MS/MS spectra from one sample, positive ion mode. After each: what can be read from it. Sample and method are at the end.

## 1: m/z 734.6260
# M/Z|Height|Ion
437.3242|19|C26H45O5+
461.3303|26|
463.3479|2|
549.4381|6|
575.4917|100|C36H65NO4+•
699.6407|3|
717.5308|10|
Annotation: Ion formula C45H84NO6+; adduct and structure open. Likely class: Glycerolipids. A better scan would help confirm this. tR 24.9 min.

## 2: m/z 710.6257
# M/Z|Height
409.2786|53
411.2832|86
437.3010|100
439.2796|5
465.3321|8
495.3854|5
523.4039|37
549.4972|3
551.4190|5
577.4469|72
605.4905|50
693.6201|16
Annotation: Ion formula C43H84NO6+; adduct and structure open. A better scan would help confirm this. Some main peaks are unassigned, so the spectrum may be mixed. tR 25.3 min.

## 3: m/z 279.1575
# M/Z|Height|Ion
149.0229|100|C8H5O3+
Annotation: Ion C16H23O4+, likely [M+H]+ of C16H22O4; structure open. Likely class: Benzene and substituted derivatives. tR 24.8 min.
Possible structures for C16H22O4 [M+H]+ (probability): Dibutyl phthalate, CCCCOC(=O)c1ccccc1C(=O)OCCCC, p=0.27; Diisobutyl phthalate, CC(C)COC(=O)c1ccccc1C(=O)OCC(C)C, p=0.06; Octyl hydrogen phthalate, CCCCCCCCOC(=O)c1ccccc1C(=O)O, p=0.05; other, p=0.62

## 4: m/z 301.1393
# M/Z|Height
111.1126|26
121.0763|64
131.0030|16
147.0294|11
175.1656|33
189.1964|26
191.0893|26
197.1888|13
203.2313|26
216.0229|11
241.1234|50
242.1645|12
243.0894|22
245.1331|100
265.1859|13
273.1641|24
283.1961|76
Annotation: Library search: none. No formula scored well. Mass differences fit C6H12O6 to 121.0763. Low-mass fragments fit 121.0763 C7H9N2+. tR 25.0 min.

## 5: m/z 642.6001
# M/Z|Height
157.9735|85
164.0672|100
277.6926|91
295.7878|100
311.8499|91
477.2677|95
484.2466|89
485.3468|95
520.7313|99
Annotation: Ion formula probably C39H80NO5+. A better scan would help confirm this. tR 24.9 min.

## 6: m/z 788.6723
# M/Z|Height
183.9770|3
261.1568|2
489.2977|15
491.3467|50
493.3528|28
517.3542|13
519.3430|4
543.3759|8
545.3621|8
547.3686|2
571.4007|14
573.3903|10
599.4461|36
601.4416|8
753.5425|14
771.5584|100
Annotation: Ion formula C49H90NO6+; adduct and structure open. A better scan would help confirm this. Some main peaks are unassigned, so the spectrum may be mixed. tR 25.3 min.

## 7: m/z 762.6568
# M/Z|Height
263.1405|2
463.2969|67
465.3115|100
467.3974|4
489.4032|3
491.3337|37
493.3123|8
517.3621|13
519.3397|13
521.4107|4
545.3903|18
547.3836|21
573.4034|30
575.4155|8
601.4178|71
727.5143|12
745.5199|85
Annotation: Ion formula C47H88NO6+; adduct and structure open. A better scan would help confirm this. Some main peaks are unassigned, so the spectrum may be mixed. tR 25.2 min.

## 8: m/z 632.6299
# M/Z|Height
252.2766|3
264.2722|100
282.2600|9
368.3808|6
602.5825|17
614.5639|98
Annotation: Ion formula probably C42H82NO2+. A better scan would help confirm this. Some main peaks are unassigned, so the spectrum may be mixed. tR 25.1 min.

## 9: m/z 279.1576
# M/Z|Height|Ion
149.0230|100|C8H5O3+
Annotation: Tentatively Dibutyl phthalate, CCCCOC(=O)c1ccccc1C(=O)OCCCC or a related isomer (C16H22O4, [M+H]+). Likely class: Benzene and substituted derivatives. tR 25.0 min.
Possible structures for C16H22O4 [M+H]+ (probability): Dibutyl phthalate, CCCCOC(=O)c1ccccc1C(=O)OCCCC, p=0.52; Diisobutyl phthalate, CC(C)COC(=O)c1ccccc1C(=O)OCC(C)C, p=0.07; MEHP, CCCCC(CC)COC(=O)c1ccccc1C(=O)O, p=0.05; other, p=0.36

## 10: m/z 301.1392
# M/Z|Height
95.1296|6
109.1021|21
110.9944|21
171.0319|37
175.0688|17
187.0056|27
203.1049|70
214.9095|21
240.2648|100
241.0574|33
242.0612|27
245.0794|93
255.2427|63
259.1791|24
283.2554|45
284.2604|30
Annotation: Ion formula C16H22NaO4+; adduct and structure open. Another ion of the same compound would help confirm this. tR 25.2 min.

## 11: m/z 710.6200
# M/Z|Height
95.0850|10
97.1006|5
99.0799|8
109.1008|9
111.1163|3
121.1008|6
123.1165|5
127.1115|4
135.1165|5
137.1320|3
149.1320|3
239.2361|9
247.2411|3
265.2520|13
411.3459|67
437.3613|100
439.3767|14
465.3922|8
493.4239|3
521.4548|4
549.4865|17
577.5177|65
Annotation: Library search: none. No formula scored well. Low-mass fragments fit 135.1165 C10H15+, 123.1165 C9H15+, 121.1008 C9H13+, 109.1008 C8H13+, 97.1006 C7H13+, 95.0850 C7H11+. tR 25.1 min.

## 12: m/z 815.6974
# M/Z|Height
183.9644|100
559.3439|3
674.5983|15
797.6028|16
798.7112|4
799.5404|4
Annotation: Ion formula probably C47H96N2O6P+. A better scan would help confirm this. Some main peaks are unassigned, so the spectrum may be mixed. tR 24.9 min.

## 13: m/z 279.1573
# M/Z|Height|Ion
95.0850|5|C7H11+
109.1010|2|
137.1328|2|
149.0229|100|C8H5O3+
261.2201|3|
Annotation: Tentatively Dibutyl phthalate, CCCCOC(=O)c1ccccc1C(=O)OCCCC or a related isomer (C16H22O4, [M+H]+). Likely class: Benzene and substituted derivatives. tR 25.2 min.
Possible structures for C16H22O4 [M+H]+ (probability): Dibutyl phthalate, CCCCOC(=O)c1ccccc1C(=O)OCCCC, p=0.52; Diisobutyl phthalate, CC(C)COC(=O)c1ccccc1C(=O)OCC(C)C, p=0.07; MEHP, CCCCC(CC)COC(=O)c1ccccc1C(=O)O, p=0.05; other, p=0.36

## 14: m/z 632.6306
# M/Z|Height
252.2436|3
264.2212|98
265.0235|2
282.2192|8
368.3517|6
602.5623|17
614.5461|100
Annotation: Ion formula C42H82NO2+; adduct and structure open. A better scan would help confirm this. Some main peaks are unassigned, so the spectrum may be mixed. tR 25.3 min.

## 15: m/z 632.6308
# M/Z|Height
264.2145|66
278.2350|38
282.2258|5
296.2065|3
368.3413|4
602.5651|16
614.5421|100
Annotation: Ion formula C42H82NO2+; adduct and structure open. A better scan would help confirm this. Some main peaks are unassigned, so the spectrum may be mixed. tR 25.0 min.

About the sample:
Organism or sample type: Homo sapiens
Acquired on: LTQ Velos ETD
Run details: clinical group: undiagnosed disease network participant (proband or relative); material: blood plasma; method: LC-MS/MS lipidomics, positive mode
Study: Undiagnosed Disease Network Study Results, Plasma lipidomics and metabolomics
